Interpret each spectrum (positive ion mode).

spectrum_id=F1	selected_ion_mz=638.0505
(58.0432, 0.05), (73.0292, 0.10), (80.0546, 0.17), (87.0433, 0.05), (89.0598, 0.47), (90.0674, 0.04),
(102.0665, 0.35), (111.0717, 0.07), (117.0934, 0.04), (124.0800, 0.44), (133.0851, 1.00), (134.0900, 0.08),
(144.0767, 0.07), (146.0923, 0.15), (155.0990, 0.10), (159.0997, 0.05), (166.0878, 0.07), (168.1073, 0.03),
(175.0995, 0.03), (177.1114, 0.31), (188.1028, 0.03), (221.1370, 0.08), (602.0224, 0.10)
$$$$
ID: Low-mass fragments fit 133.0851 C6H13O3+, 89.0598 C4H9O2+, 87.0433 C4H7O2+. Commonly read as 133.0851 (polyethylene glycol unit), 89.0598 (polyethylene glycol unit), though other structures fit. No formula scored well. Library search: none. Retention time: 4.4 min.

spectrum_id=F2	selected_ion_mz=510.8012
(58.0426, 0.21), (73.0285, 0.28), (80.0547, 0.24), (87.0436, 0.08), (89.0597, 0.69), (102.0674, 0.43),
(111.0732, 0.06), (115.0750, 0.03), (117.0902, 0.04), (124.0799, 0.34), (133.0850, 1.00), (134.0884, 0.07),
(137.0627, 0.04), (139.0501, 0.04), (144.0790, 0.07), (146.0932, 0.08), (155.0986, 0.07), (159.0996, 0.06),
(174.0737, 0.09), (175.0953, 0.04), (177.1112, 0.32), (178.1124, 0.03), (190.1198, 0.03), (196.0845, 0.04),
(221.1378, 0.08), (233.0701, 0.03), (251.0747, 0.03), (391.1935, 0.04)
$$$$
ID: Low-mass fragments fit 133.0850 C6H13O3+, 89.0597 C4H9O2+, 87.0436 C4H7O2+, 73.0285 C3H5O2+. Commonly read as 133.0850 (polyethylene glycol unit), 89.0597 (polyethylene glycol unit), though other structures fit. No formula scored well. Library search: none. Retention time: 4.5 min.

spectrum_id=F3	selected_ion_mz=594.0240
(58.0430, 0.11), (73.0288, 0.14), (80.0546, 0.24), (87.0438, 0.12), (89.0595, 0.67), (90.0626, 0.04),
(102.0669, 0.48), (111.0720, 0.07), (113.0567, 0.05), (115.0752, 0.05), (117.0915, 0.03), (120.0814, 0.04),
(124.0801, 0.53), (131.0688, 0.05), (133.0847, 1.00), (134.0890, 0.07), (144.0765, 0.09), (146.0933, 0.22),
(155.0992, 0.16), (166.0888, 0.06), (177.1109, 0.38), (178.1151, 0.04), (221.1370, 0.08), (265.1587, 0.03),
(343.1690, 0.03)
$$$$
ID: Low-mass fragments fit 133.0847 C6H13O3+, 89.0595 C4H9O2+, 87.0438 C4H7O2+. Commonly read as 133.0847 (polyethylene glycol unit), 89.0595 (polyethylene glycol unit), though other structures fit. No formula scored well. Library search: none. Retention time: 4.4 min.

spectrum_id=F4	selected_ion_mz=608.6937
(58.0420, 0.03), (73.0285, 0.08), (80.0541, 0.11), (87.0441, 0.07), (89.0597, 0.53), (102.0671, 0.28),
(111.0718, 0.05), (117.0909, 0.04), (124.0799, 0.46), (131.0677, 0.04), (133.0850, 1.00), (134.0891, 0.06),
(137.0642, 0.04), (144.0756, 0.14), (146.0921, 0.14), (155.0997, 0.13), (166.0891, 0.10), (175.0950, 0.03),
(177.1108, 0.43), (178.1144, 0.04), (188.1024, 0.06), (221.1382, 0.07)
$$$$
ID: Low-mass fragments fit 133.0850 C6H13O3+, 89.0597 C4H9O2+, 87.0441 C4H7O2+, 73.0285 C3H5O2+. Commonly read as 133.0850 (polyethylene glycol unit), 89.0597 (polyethylene glycol unit), though other structures fit. No formula scored well. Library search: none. Retention time: 4.4 min.

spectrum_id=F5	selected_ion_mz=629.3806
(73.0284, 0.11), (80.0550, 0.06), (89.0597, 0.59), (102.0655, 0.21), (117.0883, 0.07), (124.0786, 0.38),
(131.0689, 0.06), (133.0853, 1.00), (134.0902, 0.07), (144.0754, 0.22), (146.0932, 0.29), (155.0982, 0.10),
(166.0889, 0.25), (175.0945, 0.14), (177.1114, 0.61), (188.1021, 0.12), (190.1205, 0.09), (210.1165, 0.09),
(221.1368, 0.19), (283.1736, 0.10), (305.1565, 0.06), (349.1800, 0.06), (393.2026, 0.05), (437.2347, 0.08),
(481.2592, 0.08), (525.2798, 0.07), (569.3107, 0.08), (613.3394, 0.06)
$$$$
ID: Low-mass fragments fit 133.0853 C6H13O3+, 102.0655 C3H8N3O+, 89.0597 C4H9O2+, 73.0284 C3H5O2+. Commonly read as 133.0853 (polyethylene glycol unit), 89.0597 (polyethylene glycol unit), though other structures fit. No formula scored well. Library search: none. Retention time: 4.4 min.

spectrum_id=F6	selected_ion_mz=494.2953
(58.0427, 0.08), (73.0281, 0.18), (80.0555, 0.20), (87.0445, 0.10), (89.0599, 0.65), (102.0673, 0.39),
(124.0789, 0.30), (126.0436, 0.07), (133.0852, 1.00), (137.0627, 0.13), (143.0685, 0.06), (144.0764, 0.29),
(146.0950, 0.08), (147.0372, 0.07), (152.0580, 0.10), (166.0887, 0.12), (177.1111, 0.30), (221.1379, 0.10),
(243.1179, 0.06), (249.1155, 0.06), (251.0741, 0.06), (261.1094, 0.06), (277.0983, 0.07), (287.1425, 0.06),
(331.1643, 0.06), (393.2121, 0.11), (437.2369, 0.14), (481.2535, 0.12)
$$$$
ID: Low-mass fragments fit 133.0852 C6H13O3+, 73.0281 C3H5O2+. Commonly read as 133.0852 (polyethylene glycol unit), though other structures fit. No formula scored well. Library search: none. Retention time: 4.4 min.

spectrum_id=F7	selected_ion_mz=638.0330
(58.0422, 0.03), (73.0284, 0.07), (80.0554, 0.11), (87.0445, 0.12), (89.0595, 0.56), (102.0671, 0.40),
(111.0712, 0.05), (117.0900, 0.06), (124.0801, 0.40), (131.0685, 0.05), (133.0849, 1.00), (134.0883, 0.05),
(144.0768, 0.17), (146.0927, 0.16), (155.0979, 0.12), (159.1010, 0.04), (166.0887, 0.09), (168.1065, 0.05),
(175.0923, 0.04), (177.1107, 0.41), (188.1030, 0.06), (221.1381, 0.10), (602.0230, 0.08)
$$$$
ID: Low-mass fragments fit 133.0849 C6H13O3+, 117.0900 C6H13O2+, 89.0595 C4H9O2+, 73.0284 C3H5O2+. Commonly read as 133.0849 (polyethylene glycol unit), 89.0595 (polyethylene glycol unit), though other structures fit. No formula scored well. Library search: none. Retention time: 4.4 min.

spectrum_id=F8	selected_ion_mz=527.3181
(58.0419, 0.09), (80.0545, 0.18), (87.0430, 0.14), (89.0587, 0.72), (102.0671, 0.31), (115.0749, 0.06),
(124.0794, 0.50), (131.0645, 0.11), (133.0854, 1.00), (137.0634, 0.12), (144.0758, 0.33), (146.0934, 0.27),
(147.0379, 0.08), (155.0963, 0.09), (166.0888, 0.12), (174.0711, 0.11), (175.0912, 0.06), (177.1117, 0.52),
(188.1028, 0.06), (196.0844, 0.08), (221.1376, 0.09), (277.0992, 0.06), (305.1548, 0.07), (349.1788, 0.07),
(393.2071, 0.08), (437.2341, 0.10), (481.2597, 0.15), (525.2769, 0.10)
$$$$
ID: Low-mass fragments fit 133.0854 C6H13O3+, 115.0749 C6H11O2+, 89.0587 C4H9O2+. Commonly read as 133.0854 (polyethylene glycol unit), 89.0587 (polyethylene glycol unit), though other structures fit. No formula scored well. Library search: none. Retention time: 4.5 min.

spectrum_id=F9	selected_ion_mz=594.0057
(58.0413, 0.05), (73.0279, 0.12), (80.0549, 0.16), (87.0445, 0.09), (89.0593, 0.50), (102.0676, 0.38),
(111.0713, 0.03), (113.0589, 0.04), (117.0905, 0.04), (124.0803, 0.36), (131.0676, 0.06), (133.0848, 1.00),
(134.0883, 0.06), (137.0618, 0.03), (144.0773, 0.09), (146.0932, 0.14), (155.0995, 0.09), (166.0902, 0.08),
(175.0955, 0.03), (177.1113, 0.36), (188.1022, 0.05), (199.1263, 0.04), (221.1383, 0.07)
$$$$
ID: Low-mass fragments fit 133.0848 C6H13O3+, 89.0593 C4H9O2+, 73.0279 C3H5O2+. Commonly read as 133.0848 (polyethylene glycol unit), 89.0593 (polyethylene glycol unit), though other structures fit. No formula scored well. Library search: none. Retention time: 4.3 min.

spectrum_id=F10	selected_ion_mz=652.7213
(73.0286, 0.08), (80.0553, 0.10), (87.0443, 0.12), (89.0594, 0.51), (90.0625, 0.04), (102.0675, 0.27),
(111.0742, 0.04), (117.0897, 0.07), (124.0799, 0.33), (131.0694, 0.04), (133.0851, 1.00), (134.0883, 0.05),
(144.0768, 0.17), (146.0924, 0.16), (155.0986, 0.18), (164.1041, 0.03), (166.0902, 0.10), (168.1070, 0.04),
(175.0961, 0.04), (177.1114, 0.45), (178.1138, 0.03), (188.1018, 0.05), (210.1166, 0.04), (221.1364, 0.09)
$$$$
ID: Low-mass fragments fit 133.0851 C6H13O3+, 89.0594 C4H9O2+, 73.0286 C3H5O2+. Commonly read as 133.0851 (polyethylene glycol unit), 89.0594 (polyethylene glycol unit), though other structures fit. No formula scored well. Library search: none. Retention time: 4.4 min.

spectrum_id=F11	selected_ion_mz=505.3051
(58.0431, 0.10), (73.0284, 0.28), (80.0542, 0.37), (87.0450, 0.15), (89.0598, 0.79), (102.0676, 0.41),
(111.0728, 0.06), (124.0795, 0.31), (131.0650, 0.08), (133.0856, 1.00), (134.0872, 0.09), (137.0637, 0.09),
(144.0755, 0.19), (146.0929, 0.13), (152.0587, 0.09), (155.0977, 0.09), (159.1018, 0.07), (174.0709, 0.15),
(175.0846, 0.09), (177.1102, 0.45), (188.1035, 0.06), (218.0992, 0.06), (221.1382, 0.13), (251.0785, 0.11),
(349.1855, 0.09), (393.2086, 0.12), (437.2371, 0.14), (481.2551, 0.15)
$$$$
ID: Low-mass fragments fit 133.0856 C6H13O3+, 73.0284 C3H5O2+. Commonly read as 133.0856 (polyethylene glycol unit), though other structures fit. No formula scored well. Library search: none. Retention time: 4.4 min.

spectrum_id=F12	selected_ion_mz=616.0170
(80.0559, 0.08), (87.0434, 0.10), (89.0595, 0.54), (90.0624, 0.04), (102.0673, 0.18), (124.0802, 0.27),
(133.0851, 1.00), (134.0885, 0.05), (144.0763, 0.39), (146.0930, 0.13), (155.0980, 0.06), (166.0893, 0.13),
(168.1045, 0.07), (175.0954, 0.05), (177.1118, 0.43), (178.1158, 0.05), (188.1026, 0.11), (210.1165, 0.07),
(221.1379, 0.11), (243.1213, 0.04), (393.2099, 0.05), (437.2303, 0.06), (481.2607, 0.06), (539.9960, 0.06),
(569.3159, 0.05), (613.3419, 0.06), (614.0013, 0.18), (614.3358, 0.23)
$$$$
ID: Low-mass fragments fit 133.0851 C6H13O3+, 89.0595 C4H9O2+, 87.0434 C4H7O2+. Commonly read as 133.0851 (polyethylene glycol unit), 89.0595 (polyethylene glycol unit), though other structures fit. No formula scored well. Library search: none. Retention time: 4.4 min.

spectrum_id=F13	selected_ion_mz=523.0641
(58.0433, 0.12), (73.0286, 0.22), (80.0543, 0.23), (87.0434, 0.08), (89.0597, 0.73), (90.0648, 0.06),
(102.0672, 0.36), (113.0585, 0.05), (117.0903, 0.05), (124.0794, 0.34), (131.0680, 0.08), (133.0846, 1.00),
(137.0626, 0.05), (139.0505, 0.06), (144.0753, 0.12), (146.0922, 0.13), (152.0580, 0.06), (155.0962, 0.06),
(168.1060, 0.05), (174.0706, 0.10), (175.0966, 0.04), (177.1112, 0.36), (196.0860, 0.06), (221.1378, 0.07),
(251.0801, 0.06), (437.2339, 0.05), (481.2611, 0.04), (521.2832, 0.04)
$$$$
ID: Low-mass fragments fit 117.0903 C6H13O2+, 89.0597 C4H9O2+, 87.0434 C4H7O2+. Commonly read as 89.0597 (polyethylene glycol unit), though other structures fit. No formula scored well. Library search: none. Retention time: 4.5 min.

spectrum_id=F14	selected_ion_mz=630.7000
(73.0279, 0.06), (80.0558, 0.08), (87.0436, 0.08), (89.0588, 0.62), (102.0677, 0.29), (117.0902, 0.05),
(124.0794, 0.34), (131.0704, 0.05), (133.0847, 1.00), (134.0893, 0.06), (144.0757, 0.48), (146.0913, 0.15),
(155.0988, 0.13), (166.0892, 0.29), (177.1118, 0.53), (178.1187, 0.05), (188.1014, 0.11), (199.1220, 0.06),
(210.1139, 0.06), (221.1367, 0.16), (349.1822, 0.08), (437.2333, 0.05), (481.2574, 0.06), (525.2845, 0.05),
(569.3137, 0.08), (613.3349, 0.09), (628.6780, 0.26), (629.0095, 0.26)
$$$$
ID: Low-mass fragments fit 89.0588 C4H9O2+, 87.0436 C4H7O2+, 73.0279 C3H5O2+. Commonly read as 89.0588 (polyethylene glycol unit), though other structures fit. No formula scored well. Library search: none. Retention time: 4.4 min.

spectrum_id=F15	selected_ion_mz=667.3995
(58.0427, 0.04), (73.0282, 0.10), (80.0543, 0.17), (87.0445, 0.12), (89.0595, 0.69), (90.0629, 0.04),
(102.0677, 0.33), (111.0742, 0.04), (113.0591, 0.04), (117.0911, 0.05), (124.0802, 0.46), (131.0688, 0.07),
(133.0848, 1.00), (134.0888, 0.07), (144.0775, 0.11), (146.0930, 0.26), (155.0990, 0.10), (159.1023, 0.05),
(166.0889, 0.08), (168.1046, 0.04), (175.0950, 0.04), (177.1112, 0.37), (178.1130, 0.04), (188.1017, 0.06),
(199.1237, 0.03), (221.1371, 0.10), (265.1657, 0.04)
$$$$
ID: Low-mass fragments fit 133.0848 C6H13O3+, 89.0595 C4H9O2+, 73.0282 C3H5O2+. Commonly read as 133.0848 (polyethylene glycol unit), 89.0595 (polyethylene glycol unit), though other structures fit. No formula scored well. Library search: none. Retention time: 4.4 min.

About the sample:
Sample origin: Homo sapiens
Acquired on: impact
Study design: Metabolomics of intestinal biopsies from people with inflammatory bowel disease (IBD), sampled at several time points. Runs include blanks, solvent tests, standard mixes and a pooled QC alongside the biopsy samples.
Material: intestinal biopsy
Clinical group: inflammatory bowel disease
Repository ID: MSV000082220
